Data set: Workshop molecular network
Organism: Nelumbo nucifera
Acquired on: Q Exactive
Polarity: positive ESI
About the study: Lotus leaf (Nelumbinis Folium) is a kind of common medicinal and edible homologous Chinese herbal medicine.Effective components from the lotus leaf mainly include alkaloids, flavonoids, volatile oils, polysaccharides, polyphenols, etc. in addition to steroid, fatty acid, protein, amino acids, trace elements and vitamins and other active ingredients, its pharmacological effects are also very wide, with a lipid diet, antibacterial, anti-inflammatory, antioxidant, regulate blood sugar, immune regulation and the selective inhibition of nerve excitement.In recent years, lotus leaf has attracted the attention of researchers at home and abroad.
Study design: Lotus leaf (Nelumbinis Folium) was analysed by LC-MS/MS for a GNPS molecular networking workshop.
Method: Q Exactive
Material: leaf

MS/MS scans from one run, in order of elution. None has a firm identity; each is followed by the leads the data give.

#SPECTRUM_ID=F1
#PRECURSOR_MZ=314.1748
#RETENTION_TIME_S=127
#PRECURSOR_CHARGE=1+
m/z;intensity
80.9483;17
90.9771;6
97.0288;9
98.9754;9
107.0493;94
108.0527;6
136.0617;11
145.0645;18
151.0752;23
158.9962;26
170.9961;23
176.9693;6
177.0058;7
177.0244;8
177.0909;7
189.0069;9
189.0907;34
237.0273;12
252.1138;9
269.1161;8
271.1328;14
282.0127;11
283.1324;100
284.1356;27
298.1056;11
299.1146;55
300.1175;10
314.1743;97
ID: Mass differences fit CH5N to 283.1324. Tentative composition C19H24NO3+. This ion alone may not settle the call. Confidence 0.72.

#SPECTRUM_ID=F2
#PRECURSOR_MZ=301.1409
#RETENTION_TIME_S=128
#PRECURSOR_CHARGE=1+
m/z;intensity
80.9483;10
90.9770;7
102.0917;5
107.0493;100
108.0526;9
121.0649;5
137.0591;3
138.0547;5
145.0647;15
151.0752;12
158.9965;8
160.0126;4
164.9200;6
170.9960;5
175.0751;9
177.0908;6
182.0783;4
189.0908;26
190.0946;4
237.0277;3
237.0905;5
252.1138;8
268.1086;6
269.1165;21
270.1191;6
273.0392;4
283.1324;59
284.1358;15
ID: Fragments with one fitting formula: 145.0647 C10H9O+, 138.0547 C7H8NO2+, 107.0493 C7H7O+.

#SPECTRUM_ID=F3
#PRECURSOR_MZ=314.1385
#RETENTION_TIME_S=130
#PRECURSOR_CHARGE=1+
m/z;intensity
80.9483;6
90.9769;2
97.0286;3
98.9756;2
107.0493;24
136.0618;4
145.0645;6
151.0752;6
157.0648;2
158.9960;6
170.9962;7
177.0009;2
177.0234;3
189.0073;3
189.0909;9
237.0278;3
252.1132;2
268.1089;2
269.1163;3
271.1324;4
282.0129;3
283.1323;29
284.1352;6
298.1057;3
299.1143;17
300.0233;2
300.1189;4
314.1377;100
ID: Mass differences fit HNCO to 271.1324. Main product ions: 189.0909 C12H13O2+, 107.0493 C7H7O+. Ion formula C18H20NO4+; adduct and structure open.

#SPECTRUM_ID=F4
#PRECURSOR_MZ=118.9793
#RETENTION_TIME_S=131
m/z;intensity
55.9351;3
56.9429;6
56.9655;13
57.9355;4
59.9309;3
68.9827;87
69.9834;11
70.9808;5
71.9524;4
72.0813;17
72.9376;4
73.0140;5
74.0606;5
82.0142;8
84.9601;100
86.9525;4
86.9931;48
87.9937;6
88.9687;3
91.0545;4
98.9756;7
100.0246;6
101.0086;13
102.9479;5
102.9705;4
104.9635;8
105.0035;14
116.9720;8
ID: Likely inorganic or metal-containing ion. Confidence 0.80.

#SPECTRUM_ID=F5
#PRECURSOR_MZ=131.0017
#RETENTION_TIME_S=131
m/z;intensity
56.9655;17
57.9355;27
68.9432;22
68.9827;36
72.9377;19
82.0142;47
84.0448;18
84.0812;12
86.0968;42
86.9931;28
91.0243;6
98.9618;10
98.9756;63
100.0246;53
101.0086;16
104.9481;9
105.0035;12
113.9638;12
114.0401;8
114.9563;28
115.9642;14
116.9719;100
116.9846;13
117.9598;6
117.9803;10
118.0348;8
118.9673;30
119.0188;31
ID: Likely inorganic or metal-containing ion. Confidence 0.80.

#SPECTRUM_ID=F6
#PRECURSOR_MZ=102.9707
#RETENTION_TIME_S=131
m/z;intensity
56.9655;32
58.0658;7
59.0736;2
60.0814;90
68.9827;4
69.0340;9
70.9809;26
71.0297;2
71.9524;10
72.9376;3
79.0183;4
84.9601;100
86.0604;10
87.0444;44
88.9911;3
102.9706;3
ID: Mass differences fit H2O to 84.9601, CH2O2 to 56.9655.

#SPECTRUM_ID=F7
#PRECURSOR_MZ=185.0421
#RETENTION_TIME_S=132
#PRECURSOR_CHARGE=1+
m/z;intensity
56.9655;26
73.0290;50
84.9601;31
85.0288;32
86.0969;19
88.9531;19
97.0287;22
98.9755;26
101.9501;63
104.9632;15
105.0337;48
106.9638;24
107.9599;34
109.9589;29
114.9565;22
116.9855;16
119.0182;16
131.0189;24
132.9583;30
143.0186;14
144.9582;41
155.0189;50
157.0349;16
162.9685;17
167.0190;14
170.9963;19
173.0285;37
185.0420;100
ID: Fragments with one fitting formula: 85.0288 C4H5O2+, 73.0290 C3H5O2+.

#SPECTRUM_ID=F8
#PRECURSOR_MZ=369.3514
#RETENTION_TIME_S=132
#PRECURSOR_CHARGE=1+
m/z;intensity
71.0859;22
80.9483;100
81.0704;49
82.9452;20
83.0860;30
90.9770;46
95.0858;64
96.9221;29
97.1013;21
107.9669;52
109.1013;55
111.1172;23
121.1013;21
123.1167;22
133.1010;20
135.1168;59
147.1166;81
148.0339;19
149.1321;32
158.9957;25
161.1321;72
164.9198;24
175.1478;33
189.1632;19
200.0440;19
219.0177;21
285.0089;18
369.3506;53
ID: Ion formula C27H45+; adduct and structure open. Likely class: Steroids and steroid derivatives. Confidence 0.95.
Candidates, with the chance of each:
  CC(C)CCCC(C)C1CCC2C3C=CC4=CCCCC4(C)C3CCC12C as [M+H]+, p=0.10
  CC(C)=CCCC(C)C1CCC2C3CC=C4CCCCC4(C)C3CCC12C as [M+H]+, p=0.08
  Cholesta-3,5-diene, CC(C)CCCC(C)C1CCC2C3CC=C4C=CCCC4(C)C3CCC12C as [M+H]+, p=0.08
  Cholesterol, CC(C)CCCC(C)C1CCC2C3CC=C4CC(O)CCC4(C)C3CCC12C as [M+H-H2O]+, p=0.06
  other, p=0.68

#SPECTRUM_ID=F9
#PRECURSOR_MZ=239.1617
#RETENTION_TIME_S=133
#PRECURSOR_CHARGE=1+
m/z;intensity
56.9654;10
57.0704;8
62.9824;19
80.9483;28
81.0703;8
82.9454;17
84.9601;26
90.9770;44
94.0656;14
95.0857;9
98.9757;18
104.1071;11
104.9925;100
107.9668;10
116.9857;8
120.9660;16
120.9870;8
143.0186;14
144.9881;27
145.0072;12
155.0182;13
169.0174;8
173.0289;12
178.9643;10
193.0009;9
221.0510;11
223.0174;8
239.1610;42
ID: Fragments with one fitting formula: 104.1071 C5H14NO+, 57.0704 C4H9+.

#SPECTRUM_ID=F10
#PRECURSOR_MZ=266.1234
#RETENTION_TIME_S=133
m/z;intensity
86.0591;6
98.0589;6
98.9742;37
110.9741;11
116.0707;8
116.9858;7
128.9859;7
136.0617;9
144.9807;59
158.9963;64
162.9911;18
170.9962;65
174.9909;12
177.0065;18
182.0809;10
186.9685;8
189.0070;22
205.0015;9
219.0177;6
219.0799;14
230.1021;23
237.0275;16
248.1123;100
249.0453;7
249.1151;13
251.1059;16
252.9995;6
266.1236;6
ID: Mass differences fit H2O to 248.1123, 2 H2O to 230.1021. Ion C10H20NO7+, likely [M+H]+ of C10H19NO7; structure open. Much of the strong signal is not assigned to this ion.

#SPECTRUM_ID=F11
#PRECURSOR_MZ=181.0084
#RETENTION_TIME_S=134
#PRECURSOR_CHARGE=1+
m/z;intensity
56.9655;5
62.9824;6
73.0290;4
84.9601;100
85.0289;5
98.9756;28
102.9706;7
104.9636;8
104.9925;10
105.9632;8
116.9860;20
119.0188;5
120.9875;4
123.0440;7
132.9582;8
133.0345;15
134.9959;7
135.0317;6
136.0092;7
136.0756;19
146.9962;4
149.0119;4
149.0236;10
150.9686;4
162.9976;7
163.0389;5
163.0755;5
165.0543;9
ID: Unknown.

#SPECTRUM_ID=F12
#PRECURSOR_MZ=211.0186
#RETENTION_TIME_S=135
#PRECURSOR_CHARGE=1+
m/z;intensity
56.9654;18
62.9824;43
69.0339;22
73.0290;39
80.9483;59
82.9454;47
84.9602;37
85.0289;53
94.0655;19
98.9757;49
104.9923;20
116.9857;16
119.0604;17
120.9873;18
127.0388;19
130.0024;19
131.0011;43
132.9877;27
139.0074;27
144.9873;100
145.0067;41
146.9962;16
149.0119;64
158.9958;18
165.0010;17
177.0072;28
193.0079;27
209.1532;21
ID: Reads as calcium adduct ion (CaC4H13NO4S+). Confidence 0.53.

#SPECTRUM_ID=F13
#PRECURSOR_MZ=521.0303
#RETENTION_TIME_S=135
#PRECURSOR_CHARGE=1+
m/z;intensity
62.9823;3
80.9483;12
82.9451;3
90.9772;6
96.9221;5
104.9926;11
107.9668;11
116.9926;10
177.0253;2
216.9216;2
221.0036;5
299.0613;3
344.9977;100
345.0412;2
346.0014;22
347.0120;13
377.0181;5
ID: Mass differences fit C6H8O6 to 344.9977.

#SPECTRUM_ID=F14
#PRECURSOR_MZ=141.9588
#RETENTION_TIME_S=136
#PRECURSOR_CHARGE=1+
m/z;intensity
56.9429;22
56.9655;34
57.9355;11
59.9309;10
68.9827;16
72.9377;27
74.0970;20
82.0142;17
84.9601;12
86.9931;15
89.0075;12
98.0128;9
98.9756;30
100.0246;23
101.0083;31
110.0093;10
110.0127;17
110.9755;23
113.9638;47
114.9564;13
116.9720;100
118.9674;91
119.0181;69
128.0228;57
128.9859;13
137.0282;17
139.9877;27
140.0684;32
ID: Mass differences fit CO to 113.9638.

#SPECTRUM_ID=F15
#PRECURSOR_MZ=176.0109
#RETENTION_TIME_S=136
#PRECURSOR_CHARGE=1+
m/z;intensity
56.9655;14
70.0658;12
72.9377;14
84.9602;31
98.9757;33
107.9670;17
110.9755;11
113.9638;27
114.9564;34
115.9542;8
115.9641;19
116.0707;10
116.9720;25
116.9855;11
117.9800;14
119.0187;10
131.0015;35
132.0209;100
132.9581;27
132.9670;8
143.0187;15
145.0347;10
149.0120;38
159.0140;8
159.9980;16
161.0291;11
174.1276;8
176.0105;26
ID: Likely inorganic or metal-containing ion. Confidence 0.80.

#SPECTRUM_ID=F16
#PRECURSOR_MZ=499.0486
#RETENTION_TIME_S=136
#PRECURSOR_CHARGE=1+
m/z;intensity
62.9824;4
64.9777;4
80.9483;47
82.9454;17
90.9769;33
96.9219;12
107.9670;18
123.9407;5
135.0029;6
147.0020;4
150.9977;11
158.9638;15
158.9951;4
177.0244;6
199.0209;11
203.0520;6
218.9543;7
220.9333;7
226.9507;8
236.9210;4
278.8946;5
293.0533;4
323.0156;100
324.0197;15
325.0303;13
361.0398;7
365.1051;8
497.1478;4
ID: Fragment formulas: 361.0398 C13H13O12+, 323.0156 C15H8NaO7+, 199.0209 C6H8NaO6+. Ion C21H16NaO13+, likely [M+Na]+ of C21H16O13; structure open. Much of the strong signal is not assigned to this ion.

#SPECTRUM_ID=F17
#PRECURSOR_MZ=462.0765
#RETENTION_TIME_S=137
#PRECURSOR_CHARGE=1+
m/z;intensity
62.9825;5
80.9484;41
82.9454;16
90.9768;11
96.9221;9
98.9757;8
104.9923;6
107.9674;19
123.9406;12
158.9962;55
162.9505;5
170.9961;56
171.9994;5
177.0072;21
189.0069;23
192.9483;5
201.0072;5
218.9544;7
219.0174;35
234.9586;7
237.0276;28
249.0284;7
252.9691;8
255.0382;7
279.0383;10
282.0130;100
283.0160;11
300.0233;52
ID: Mass differences fit C6H10O5 to 300.0233, C6H12O6 to 282.0130.

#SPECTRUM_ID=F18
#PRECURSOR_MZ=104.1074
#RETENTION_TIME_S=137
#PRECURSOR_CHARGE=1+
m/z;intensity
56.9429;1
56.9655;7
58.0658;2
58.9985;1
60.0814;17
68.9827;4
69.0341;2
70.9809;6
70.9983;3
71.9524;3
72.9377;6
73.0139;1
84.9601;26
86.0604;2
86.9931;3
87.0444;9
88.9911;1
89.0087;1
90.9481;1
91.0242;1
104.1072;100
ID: No annotation.

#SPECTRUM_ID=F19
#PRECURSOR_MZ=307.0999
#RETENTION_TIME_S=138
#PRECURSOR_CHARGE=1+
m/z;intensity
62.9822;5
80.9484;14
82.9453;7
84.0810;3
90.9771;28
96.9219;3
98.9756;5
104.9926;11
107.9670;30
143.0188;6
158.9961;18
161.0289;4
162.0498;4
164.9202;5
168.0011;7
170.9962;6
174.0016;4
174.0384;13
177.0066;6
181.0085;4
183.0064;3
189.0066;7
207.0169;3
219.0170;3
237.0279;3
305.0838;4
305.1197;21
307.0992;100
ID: Fragments with one fitting formula: 84.0810 C5H10N+.
